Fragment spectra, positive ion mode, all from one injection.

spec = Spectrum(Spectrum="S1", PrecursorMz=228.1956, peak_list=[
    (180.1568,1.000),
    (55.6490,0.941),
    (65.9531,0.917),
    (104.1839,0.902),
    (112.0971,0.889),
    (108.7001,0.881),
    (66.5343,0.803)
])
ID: Ion formula probably C13H26NO2+. Some main peaks are unassigned, so the spectrum may be mixed. The spectrum may be mixed. Observed at 3.4 min. Collision energy 50.

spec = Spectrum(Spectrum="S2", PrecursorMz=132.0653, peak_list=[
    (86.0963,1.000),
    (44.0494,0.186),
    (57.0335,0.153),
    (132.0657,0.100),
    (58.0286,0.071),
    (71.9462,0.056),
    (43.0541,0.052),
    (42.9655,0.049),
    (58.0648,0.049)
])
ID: Ion formula C5H10NO3+; adduct and structure open. Some main peaks are unassigned, so the spectrum may be mixed. The spectrum may be mixed. Observed at 3.4 min. Collision energy 50.

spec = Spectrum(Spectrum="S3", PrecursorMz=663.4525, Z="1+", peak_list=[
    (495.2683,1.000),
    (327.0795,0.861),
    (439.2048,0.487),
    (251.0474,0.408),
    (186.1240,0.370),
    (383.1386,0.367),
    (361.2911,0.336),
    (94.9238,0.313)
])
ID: Ion formula C42H64O4P+; adduct and structure open. Observed at 3.5 min. Collision energy 50.

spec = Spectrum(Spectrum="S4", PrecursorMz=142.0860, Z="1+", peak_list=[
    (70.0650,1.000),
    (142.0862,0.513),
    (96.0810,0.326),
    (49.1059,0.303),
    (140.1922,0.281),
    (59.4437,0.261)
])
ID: Ion formula C7H12NO2+; adduct and structure open. Observed at 3.5 min. Collision energy 50.
Fragment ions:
  142.0862 precursor
  96.0810 C6H10N+
  70.0650 C4H8N+
Chance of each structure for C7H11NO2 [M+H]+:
  14% CC1OC(=O)C2CCCN12
  86% none of these

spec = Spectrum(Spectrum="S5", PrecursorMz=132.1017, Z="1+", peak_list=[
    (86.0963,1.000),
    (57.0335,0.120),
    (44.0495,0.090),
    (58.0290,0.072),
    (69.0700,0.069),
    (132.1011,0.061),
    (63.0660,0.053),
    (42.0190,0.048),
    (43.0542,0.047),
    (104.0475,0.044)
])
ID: Likely Leucine, CC(C)CC(N)C(=O)O or a close isomer (C6H13NO2, [M+H]+). Class: Carboxylic acids and derivatives. Observed at 3.6 min. Collision energy 50.
Fragment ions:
  132.1011 precursor
  86.0963 C5H12N+
  69.0700 C5H9+
  58.0290 C2H4NO+
  57.0335 C3H5O+
  44.0495 C2H6N+
  43.0542 C3H7+
Chance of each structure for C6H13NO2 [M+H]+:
  83% Leucine, CC(C)CC(N)C(=O)O
  17% none of these

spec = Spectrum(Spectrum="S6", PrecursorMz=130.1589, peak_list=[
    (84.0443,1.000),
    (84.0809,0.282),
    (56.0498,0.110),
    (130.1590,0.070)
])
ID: Ion formula probably C8H20N+. Some main peaks are unassigned, so the spectrum may be mixed. The spectrum may be mixed. Observed at 3.6 min. Collision energy 50.

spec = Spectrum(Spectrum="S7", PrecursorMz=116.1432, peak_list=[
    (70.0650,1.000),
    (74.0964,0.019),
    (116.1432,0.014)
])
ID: Ion formula probably C7H18N+. Some main peaks are unassigned, so the spectrum may be mixed. The spectrum may be mixed. Observed at 3.6 min. Collision energy 50.

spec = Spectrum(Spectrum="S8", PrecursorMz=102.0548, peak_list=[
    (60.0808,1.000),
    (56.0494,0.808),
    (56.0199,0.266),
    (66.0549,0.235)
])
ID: Likely formula C4H7NO2 ([M+H]+, ion C4H8NO2+). The spectrum may be mixed. Observed at 3.6 min. Collision energy 50.

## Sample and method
MS platform: Thermo Orbitrap Exploris 240
Sample: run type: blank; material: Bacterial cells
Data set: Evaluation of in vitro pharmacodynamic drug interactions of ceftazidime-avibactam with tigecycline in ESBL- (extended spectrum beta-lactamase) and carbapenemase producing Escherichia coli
